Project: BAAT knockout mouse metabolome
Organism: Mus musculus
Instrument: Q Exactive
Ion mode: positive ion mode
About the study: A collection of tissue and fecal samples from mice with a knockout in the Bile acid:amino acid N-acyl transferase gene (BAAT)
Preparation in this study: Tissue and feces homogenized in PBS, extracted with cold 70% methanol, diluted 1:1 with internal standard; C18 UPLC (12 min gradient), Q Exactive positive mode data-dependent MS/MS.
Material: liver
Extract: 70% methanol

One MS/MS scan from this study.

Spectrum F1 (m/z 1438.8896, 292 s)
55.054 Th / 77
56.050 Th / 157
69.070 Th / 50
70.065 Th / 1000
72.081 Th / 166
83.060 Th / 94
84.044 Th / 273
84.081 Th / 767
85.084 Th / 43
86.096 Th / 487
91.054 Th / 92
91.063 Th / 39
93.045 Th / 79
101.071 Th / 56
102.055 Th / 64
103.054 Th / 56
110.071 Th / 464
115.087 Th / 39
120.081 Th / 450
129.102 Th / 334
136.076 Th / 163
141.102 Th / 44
Fragments with one fitting formula: 136.076 C8H10NO+, 110.071 C5H8N3+, 103.054 C8H7+, 102.055 C4H8NO2+, 101.071 C4H9N2O+, 93.045 C5H5N2+, 91.054 C7H7+, 86.096 C5H12N+, 84.081 C5H10N+, 84.044 C4H6NO+, 83.060 C4H7N2+, 72.081 C4H10N+, 70.065 C4H8N+, 56.050 C3H6N+, 55.054 C4H7+. Commonly read as 136.076 (tyrosine immonium), 110.071 (histidine immonium), 86.096 (leucine or isoleucine immonium), though other structures fit.
